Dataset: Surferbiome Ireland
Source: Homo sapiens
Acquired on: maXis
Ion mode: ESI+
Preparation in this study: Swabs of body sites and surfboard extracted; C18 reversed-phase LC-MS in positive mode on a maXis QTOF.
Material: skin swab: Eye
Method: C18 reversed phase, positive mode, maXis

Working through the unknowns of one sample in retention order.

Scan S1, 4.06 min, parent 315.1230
Minor [up to 5%]: [75.1041 / 78.0718 / 95.0836 / 97.0649 / 107.0476 / 117.0721 / 119.9262 / 139.0778 / 153.0901 / 163.0764 [C10H11O2+] / 178.0231 / 183.0953 / 205.1289 / 279.1586 / 313.1636]
Intermediate [5 to 20%]: [105.0320 / 150.0625]
Dominant [over 20%]: [149.0598 [C9H9O2+]]
C18H19O5+; most likely C18H18O5 as [M+H]+. No structure assigned. A better scan would help confirm this.
Structure candidates for C18H18O5 [M+H]+, most likely first: 0.25 Diethylene glycol dibenzoate, O=C(OCCOCCOC(=O)c1ccccc1)c1ccccc1; 0.75 other

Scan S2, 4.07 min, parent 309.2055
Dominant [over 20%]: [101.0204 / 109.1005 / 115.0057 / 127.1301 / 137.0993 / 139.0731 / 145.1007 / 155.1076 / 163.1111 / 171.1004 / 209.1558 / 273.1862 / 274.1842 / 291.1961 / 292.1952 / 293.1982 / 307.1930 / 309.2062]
Best ion formula, uncertain: C18H29O4+.

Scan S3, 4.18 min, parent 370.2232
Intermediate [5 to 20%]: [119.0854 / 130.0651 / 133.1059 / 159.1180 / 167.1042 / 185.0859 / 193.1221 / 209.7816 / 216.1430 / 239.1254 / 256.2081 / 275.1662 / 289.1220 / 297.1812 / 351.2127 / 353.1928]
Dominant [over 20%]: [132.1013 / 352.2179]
Best ion formula, uncertain: C19H32NO6+.

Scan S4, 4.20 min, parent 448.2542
Intermediate [5 to 20%]: [95.0835 / 123.0792 / 125.0954 [C8H13O+] / 171.0988 / 189.1105 / 209.1516 / 228.1325 / 229.1396 / 261.1074 / 309.1618 / 414.2201 / 431.2258 [C21H35O9+ (NH3 lost)] / 431.3097 / 446.2743]
Dominant [over 20%]: [227.1279 [C12H19O4+] / 243.1233 [C12H19O5+] / 245.1377 [C12H21O5+] / 413.2164 [C21H33O8+ (H2O + NH3 lost)]]
Best ion formula, uncertain: C21H38NO9+. This ion alone may not settle the call.

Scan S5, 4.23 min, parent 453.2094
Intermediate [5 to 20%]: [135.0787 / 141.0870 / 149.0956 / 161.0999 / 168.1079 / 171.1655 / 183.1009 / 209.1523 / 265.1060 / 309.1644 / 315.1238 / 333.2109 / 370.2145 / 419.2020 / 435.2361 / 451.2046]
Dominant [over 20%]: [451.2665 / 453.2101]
Best ion formula, uncertain: C21H34NaO9+. This ion alone may not settle the call.

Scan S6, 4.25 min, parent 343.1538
Intermediate [5 to 20%]: [121.0981 / 132.1019 / 133.1081 / 137.0981 / 149.0583 / 164.0764 / 173.0927 / 175.1492 [C13H19+] / 209.1171 [C12H17O3+] / 247.1677 / 249.1447 / 267.1568 / 291.1973 / 309.2110 / 327.2178 / 341.1974]
Dominant [over 20%]: [105.0327 [C7H5O+] / 163.0749 [C10H11O2+]]
Likely Di(propylene glycol) dibenzoate, CC(COCC(C)OC(=O)c1ccccc1)OC(=O)c1ccccc1 or a close isomer (C20H22O5, [M+H]+).
Structure candidates for C20H22O5 [M+H]+, most likely first: 0.43 Di(propylene glycol) dibenzoate, CC(COCC(C)OC(=O)c1ccccc1)OC(=O)c1ccccc1; 0.06 3-(3-benzoyloxypropoxy)propyl benzoate, O=C(OCCCOCCCOC(=O)c1ccccc1)c1ccccc1; 0.05 2-(2-benzoyloxypropoxy)propyl benzoate, CC(COC(=O)c1ccccc1)OCC(C)OC(=O)c1ccccc1; 0.46 other

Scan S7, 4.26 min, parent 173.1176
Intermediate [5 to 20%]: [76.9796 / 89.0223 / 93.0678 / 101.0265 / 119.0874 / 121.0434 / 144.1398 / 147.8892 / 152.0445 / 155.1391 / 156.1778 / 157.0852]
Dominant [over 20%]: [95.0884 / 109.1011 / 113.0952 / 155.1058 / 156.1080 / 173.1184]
C9H17O3+; most likely C9H16O3 as [M+H]+. No structure assigned.

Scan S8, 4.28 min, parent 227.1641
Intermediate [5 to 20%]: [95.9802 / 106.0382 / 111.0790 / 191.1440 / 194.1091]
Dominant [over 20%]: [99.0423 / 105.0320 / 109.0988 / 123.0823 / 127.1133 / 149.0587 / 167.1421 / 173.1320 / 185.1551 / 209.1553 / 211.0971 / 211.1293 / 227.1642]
Best ion formula, uncertain: C13H23O3+. A better scan would help confirm this. Some main peaks are unassigned, so the spectrum may be mixed.
